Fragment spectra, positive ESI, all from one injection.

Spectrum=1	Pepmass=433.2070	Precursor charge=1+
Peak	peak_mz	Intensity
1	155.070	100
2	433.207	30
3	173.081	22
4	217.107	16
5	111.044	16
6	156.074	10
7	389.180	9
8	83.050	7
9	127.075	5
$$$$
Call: Tentatively 1,4,7,14,17,20-hexaoxacyclohexacosane-8,13,21,26-tetrone, O=C1CCCCC(=O)OCCOCCOC(=O)CCCCC(=O)OCCOCCO1 (C20H32O10, [M+H]+). Class: Carboxylic acids and derivatives. RT = 5.7 min.
Ranked candidates for C20H32O10 [M+H]+: 1,4,7,14,17,20-hexaoxacyclohexacosane-8,13,21,26-tetrone, O=C1CCCCC(=O)OCCOCCOC(=O)CCCCC(=O)OCCOCCO1, p=0.67; not listed, p=0.33
Annotated peaks: 83.050 C5H7O+; 111.044 C6H7O2+; 127.075 C7H11O2+; 173.081 C8H13O4+; 217.107 C10H17O5+; 389.180 C18H29O9+ (loss of C2H4O); 433.207 C20H33O10+ precursor

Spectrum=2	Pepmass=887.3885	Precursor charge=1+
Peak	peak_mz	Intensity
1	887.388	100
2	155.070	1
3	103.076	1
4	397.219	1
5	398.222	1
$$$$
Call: C40H64NaO20+; most likely C40H64O20 as [M+Na]+. No structure assigned. Another ion of the same compound would help confirm this. RT = 5.7 min.
Annotated peaks: 103.076 C5H11O2+; 887.388 C40H64NaO20+ precursor

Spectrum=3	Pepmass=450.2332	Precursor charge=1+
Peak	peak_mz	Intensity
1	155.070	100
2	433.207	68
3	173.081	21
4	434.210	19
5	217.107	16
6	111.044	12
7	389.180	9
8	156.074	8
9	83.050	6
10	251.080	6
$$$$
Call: [M+NH4]+ of C20H32O10, probably 1,4,7,14,17,20-hexaoxacyclohexacosane-8,13,21,26-tetrone, O=C1CCCCC(=O)OCCOCCOC(=O)CCCCC(=O)OCCOCCO1. Class: Carboxylic acids and derivatives. RT = 5.7 min.
Ranked candidates for C20H32O10 [M+NH4]+: 1,4,7,14,17,20-hexaoxacyclohexacosane-8,13,21,26-tetrone, O=C1CCCCC(=O)OCCOCCOC(=O)CCCCC(=O)OCCOCCO1, p=0.74; not listed, p=0.26
Annotated peaks: 83.050 C5H7O+; 111.044 C6H7O2+; 173.081 C8H13O4+; 217.107 C10H17O5+; 389.180 C18H29O9+ (loss of C2H7NO); 433.207 C20H33O10+ (loss of NH3)

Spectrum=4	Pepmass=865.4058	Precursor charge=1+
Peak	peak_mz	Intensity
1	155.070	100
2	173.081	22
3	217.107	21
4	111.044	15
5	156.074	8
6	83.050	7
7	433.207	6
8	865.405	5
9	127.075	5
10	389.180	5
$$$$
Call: Tentative composition C40H65O20+. RT = 5.6 min.
Annotated peaks: 83.050 C5H7O+; 111.044 C6H7O2+; 127.075 C7H11O2+; 173.081 C8H13O4+; 217.107 C10H17O5+; 389.180 C18H29O9+; 433.207 C20H33O10+; 865.405 C40H65O20+ precursor

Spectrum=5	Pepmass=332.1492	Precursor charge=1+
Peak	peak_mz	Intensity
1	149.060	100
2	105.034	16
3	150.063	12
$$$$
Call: [M+NH4]+ of C18H18O5, probably Diethylene glycol dibenzoate, O=C(OCCOCCOC(=O)c1ccccc1)c1ccccc1. Class: Benzene and substituted derivatives. RT = 5.6 min.
Ranked candidates for C18H18O5 [M+NH4]+: Diethylene glycol dibenzoate, O=C(OCCOCCOC(=O)c1ccccc1)c1ccccc1, p=0.76; not listed, p=0.24
Annotated peaks: 105.034 C7H5O+ benzoyl; 149.060 C9H9O2+ (piece *CCOC(=O)c1ccccc1)

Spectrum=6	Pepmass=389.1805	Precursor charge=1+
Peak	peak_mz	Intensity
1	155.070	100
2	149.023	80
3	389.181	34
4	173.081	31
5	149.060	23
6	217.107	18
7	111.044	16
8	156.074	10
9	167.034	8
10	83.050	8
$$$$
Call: Tentatively 1,4,7,14,17-pentaoxacyclotricosane-8,13,18,23-tetrone, O=C1CCCCC(=O)OCCOC(=O)CCCCC(=O)OCCOCCO1 (C18H28O9, [M+H]+). RT = 5.7 min.
Ranked candidates for C18H28O9 [M+H]+: 1,4,7,14,17-pentaoxacyclotricosane-8,13,18,23-tetrone, O=C1CCCCC(=O)OCCOC(=O)CCCCC(=O)OCCOCCO1, p=0.65; not listed, p=0.35
Annotated peaks: 83.050 C5H7O+; 111.044 C6H7O2+; 149.023 C8H5O3+; 149.060 C9H9O2+; 167.034 C8H7O4+; 173.081 C8H13O4+; 217.107 C10H17O5+; 389.181 C18H29O9+ precursor

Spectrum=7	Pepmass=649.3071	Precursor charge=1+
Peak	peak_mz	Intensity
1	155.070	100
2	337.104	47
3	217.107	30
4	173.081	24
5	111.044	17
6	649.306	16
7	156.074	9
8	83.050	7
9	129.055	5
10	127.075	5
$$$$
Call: Tentative composition C30H49O15+. RT = 5.7 min.
Ranked candidates for C30H48O15 [M+H]+: O=C1CCCCC(=O)OCCOCCOC(=O)CCCCC(=O)OCCOCCOC(=O)CCCCC(=O)OCCOCCO1 (in silico), p=0.22; not listed, p=0.78
Annotated peaks: 83.050 C5H7O+; 111.044 C6H7O2+; 127.075 C7H11O2+; 129.055 C6H9O3+; 173.081 C8H13O4+; 217.107 C10H17O5+; 649.306 C30H49O15+ precursor

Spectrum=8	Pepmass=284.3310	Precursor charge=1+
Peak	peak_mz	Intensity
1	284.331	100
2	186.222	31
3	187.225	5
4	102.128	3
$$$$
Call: Tentative composition C19H42N+. RT = 5.7 min.
Annotated peaks: 102.128 C6H16N+; 186.222 C12H28N+ (loss of C7H14); 284.331 C19H42N+ precursor

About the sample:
Organism: Homo sapiens
Mass spectrometer: Q Exactive
Study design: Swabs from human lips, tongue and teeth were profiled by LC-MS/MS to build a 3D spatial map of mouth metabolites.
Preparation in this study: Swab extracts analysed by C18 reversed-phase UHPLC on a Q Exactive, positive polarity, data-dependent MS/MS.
Method: C18 RP-UHPLC, Q Exactive, positive mode
Material: mouth swab
Title: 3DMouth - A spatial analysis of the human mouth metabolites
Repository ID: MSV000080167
